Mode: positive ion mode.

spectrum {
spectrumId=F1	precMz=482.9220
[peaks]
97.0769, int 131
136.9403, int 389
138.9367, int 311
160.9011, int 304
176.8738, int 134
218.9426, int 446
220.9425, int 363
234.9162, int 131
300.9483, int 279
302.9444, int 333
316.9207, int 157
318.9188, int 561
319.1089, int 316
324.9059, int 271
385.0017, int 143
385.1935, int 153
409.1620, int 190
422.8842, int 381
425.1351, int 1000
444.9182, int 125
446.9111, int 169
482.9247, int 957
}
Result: Likely inorganic or metal-containing ion. This scan alone may not settle the call. tR 29 s.

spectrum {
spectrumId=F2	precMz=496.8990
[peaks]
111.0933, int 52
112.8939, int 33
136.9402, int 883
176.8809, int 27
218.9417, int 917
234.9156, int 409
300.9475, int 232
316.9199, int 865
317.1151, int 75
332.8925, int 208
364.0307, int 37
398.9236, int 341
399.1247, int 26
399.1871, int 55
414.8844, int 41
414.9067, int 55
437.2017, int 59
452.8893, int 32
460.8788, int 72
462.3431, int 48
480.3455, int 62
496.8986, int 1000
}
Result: Likely inorganic or metal-containing ion. tR 29 s.

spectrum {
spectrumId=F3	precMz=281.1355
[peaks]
69.0347, int 73
91.0551, int 50 (C7H7+)
107.0860, int 134 (C8H11+)
111.0440, int 20 (C6H7O2+)
114.8916, int 26
116.8906, int 18
119.0481, int 35 (C8H7O+)
119.0861, int 28 (C9H11+)
122.0298, int 20
129.0558, int 27
133.0645, int 53 (C9H9O+)
135.0803, int 386 (C9H11O+)
147.0629, int 64
149.0233, int 201 (C8H5O3+)
150.0283, int 213
151.0278, int 256
205.0923, int 21
206.0891, int 46
207.0921, int 62
246.1200, int 20
263.1651, int 28
281.1397, int 1000 (C15H21O5+ precursor)
}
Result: Ion formula probably C15H21O5+. This scan alone may not settle the call. tR 31 s.

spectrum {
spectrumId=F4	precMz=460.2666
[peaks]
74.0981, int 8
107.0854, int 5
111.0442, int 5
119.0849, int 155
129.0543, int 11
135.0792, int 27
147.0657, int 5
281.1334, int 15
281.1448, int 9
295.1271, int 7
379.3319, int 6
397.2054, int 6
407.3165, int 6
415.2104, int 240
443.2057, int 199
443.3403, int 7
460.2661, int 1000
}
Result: Precursor loses C2H7N to 415.2104. Fragments with one fitting formula: 119.0849 C9H11+. Formula: undetermined. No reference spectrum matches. tR 36 s.

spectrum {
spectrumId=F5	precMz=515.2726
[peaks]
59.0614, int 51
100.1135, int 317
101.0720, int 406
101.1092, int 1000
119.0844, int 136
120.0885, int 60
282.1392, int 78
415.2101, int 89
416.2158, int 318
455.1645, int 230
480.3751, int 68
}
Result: Fragments with one fitting formula: 101.0720 C4H9N2O+, 59.0614 C2H7N2+. Formula: undetermined. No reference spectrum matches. tR 37 s.

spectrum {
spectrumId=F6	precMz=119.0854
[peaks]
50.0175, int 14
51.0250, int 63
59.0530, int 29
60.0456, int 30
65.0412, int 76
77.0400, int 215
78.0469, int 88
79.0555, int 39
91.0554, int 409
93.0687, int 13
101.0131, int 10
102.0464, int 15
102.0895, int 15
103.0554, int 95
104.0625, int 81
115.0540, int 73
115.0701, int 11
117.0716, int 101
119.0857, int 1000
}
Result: Ion formula probably C9H11+. May be an in-source fragment. tR 38 s.

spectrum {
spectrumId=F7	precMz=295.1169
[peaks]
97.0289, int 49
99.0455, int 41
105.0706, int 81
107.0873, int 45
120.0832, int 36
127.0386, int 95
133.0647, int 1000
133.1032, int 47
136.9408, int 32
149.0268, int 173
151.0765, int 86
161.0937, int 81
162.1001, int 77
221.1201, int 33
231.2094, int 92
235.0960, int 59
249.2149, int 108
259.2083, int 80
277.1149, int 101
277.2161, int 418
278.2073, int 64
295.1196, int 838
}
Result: Precursor loses C6H10O5 to 133.0647. Fragments with one fitting formula: 151.0765 C9H11O2+, 105.0706 C8H9+. Formula: undetermined. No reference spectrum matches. tR 38 s.

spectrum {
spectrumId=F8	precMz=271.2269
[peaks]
81.0728, int 49
83.0902, int 49
95.0886, int 100
97.1030, int 66
107.0848, int 51 (C8H11+)
121.1034, int 110
135.1089, int 92
137.1310, int 86
139.1063, int 48
149.1335, int 66 (C11H17+)
161.1341, int 71
175.1454, int 56
187.1428, int 55
211.1194, int 84
213.1411, int 51
217.1965, int 159 (C16H25+ (3 H2O lost))
225.2251, int 87
229.1469, int 53
229.2238, int 70
235.2039, int 191
253.1791, int 58
253.2169, int 1000 (C16H29O2+ (H2O lost))
}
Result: The ion is C16H31O3+. This scan alone may not settle the call. tR 41 s.

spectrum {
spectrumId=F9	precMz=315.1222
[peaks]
105.0331, int 130 (C7H5O+ benzoyl)
149.0590, int 1000 (C9H9O2+ from *CCOC(=O)c1ccccc1)
280.2411, int 34
297.1897, int 20
297.2400, int 23
298.2503, int 22
}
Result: Likely Diethylene glycol dibenzoate, O=C(OCCOCCOC(=O)c1ccccc1)c1ccccc1 (C18H18O5, [M+H]+). Likely class: Benzene and substituted derivatives. tR 41 s.
Structure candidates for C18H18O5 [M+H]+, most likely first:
Diethylene glycol dibenzoate, O=C(OCCOCCOC(=O)c1ccccc1)c1ccccc1: 0.88
none of these: 0.12

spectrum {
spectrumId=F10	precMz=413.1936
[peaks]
69.0343, int 27 (C4H5O+)
105.0699, int 36 (C8H9+)
111.0435, int 26 (C6H7O2+)
115.0753, int 71 (C6H11O2+)
119.0863, int 56 (C9H11+)
129.0585, int 31
133.0644, int 637 (C9H9O+)
151.0763, int 30 (C9H11O2+)
157.1022, int 25
177.1067, int 19
181.0984, int 28
245.1198, int 34
261.1145, int 25
263.1266, int 206 (C15H19O4+)
279.1222, int 514 (C15H19O5+)
353.0357, int 24
377.2853, int 38
395.1781, int 58
395.2928, int 25
395.3080, int 20
396.3083, int 95
413.1971, int 1000 (C24H29O6+ precursor)
}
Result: Likely formula C24H28O6 ([M+H]+, ion C24H29O6+). tR 46 s.

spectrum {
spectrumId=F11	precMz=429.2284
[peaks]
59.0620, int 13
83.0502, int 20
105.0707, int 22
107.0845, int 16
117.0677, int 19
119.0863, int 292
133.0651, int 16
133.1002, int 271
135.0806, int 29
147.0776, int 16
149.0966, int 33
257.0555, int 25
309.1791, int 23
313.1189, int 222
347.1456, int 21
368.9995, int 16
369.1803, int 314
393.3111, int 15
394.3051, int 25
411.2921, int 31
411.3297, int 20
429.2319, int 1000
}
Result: Fragments with one fitting formula: 149.0966 C10H13O+, 119.0863 C9H11+, 105.0707 C8H9+, 83.0502 C5H7O+. Formula: undetermined. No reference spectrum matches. tR 46 s.

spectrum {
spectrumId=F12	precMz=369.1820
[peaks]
83.0498, int 94 (C5H7O+)
175.0147, int 69
227.0484, int 41
257.0567, int 117 (C13H9N2O4+)
313.1189, int 1000 (C17H17N2O4+ (C4H8 lost))
352.2756, int 21
369.1827, int 739 (C21H25N2O4+ precursor)
}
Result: Ion formula probably C21H25N2O4+. tR 49 s.

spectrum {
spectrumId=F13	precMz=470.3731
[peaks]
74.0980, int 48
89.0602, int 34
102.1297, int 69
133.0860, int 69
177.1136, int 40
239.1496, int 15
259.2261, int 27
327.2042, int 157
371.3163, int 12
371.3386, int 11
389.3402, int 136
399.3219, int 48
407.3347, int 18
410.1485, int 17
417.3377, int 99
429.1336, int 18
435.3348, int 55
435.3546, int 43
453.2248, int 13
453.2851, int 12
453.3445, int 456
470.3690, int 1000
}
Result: Precursor loses H2O + NH3 to 435.3348. Fragments with one fitting formula: 89.0602 C4H9O2+. Formula: undetermined. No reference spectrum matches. tR 52 s.

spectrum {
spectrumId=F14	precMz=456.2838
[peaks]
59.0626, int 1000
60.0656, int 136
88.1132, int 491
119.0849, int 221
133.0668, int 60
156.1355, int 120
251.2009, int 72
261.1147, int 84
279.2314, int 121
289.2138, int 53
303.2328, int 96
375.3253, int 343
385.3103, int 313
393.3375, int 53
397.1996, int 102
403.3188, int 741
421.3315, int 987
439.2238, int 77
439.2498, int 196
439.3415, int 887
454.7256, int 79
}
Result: Fragments with one fitting formula: 119.0849 C9H11+, 88.1132 C5H14N+. Formula: undetermined. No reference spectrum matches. tR 54 s.

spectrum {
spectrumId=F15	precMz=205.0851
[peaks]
57.0694, int 21
84.9971, int 72
93.0325, int 37
103.0034, int 29
118.0869, int 30
121.0266, int 121
145.0168, int 25
145.1001, int 51
146.0563, int 47
149.0239, int 1000 (C8H5O3+ (C4H8 lost))
163.9740, int 27
188.0698, int 77
205.0874, int 51 (C12H13O3+ precursor)
}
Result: Tentatively Monobutyl phthalate, CCCCOC(=O)c1ccccc1C(=O)O (C12H14O4, [M+H-H2O]+). Likely class: Benzene and substituted derivatives. This scan alone may not settle the call. tR 56 s.
Structure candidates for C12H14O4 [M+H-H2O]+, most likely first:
Monobutyl phthalate, CCCCOC(=O)c1ccccc1C(=O)O: 0.69
none of these: 0.31

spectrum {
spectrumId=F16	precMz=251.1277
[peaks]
105.0711, int 148
133.0650, int 1000 (C9H9O+)
135.0798, int 20
149.0232, int 73 (C8H5O3+)
233.1845, int 33
251.1274, int 271 (C14H19O4+ precursor)
}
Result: Likely formula C14H18O4 ([M+H]+, ion C14H19O4+). Likely class: Benzene and substituted derivatives. tR 56 s.

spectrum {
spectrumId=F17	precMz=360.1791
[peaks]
105.0343, int 188 (C7H5O+)
163.0752, int 1000 (C10H11O2+)
343.1527, int 235 (C20H23O5+ (NH3 lost))
360.1805, int 70 (C20H26NO5+ precursor)
}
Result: Tentatively Di(propylene glycol) dibenzoate, CC(COCC(C)OC(=O)c1ccccc1)OC(=O)c1ccccc1 or a related isomer (C20H22O5, [M+NH4]+). tR 56 s.
Structure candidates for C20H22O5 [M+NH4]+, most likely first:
Di(propylene glycol) dibenzoate, CC(COCC(C)OC(=O)c1ccccc1)OC(=O)c1ccccc1: 0.40
3-(3-benzoyloxypropoxy)propyl benzoate, O=C(OCCCOCCCOC(=O)c1ccccc1)c1ccccc1: 0.08
2-(2-benzoyloxypropoxy)propyl benzoate, CC(COC(=O)c1ccccc1)OCC(C)OC(=O)c1ccccc1: 0.04
2-(1-benzoyloxypropan-2-yloxy)propyl benzoate, CC(COC(=O)c1ccccc1)OC(C)COC(=O)c1ccccc1: 0.03
none of these: 0.45

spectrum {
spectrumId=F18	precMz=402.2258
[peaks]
105.0707, int 20
133.0649, int 1000 (C9H9O+)
171.1159, int 22
235.1320, int 62 (C14H19O3+)
251.1279, int 715 (C14H19O4+)
339.1949, int 21
367.1894, int 26
385.1985, int 305 (C23H29O5+ (NH3 lost))
402.2256, int 134 (C23H32NO5+ precursor)
}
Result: Ion formula probably C23H32NO5+. tR 57 s.

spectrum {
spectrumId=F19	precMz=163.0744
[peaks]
51.0267, int 83
77.0400, int 542
91.0558, int 27
102.0894, int 42
103.0920, int 28
105.0333, int 1000 (C7H5O+ (C3H6O lost))
163.0740, int 924 (C10H11O2+ precursor)
}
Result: Ion formula probably C10H11O2+. May be an in-source fragment. tR 58 s.

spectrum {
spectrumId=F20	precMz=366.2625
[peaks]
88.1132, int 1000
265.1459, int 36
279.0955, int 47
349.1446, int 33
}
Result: Fragments with one fitting formula: 88.1132 C5H14N+. Tentative formulas, best first: C21H36NO4+, score 0.63. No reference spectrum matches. tR 59 s.

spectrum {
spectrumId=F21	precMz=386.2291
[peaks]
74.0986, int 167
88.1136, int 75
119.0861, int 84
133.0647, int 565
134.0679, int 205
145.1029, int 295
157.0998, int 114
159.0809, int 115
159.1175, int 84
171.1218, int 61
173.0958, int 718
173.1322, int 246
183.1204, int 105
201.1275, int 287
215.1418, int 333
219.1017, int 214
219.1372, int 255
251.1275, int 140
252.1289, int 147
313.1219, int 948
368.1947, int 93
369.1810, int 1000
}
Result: Fragments with one fitting formula: 173.1322 C13H17+, 159.1175 C12H15+, 119.0861 C9H11+. Formula: undetermined. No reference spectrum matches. tR 59 s.

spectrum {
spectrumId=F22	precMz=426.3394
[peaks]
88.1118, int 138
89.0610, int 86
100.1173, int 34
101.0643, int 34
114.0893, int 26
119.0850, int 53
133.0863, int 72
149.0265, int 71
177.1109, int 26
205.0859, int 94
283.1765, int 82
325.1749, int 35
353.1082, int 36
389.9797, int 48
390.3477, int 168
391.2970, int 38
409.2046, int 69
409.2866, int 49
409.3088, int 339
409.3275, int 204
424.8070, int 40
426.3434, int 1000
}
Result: Ion formula probably C21H48NO7+. This scan alone may not settle the call. tR 59 s.

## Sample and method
Run type: pooled QC
Method: reversed-phase LC-MS QTOF positive mode
Data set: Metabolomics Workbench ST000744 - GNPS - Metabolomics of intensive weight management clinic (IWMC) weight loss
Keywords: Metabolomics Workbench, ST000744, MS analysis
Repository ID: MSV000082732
